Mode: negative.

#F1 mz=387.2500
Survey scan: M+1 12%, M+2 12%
387.2516; 14 "precursor" / 305.2474; 100 "C20H33O2- (loss of C4H2O2)" / 305.2093; 5 "C19H29O3- (loss of C5H6O)"
What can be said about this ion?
Best ion formula, uncertain: C24H35O4-. This scan alone may not settle the call. Elutes at 2.2 min. CE 30.

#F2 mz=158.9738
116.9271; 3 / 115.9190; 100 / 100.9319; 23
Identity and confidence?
Likely inorganic or metal-containing ion. Elutes at 2.2 min. CE 30.

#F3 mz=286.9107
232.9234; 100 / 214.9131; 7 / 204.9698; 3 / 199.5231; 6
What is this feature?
Likely metal adduct ion. Elutes at 2.3 min. CE 30.

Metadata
Sample origin: Homo sapiens
MS platform: Thermo Q Exactive Plus Orbitrap
Preparation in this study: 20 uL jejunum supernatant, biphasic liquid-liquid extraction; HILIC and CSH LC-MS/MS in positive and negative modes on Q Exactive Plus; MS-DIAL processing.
Sample: time: time point 11; material: jejunum lumen supernatant; method: CSH, negative mode; factor: Time point 11
Dataset: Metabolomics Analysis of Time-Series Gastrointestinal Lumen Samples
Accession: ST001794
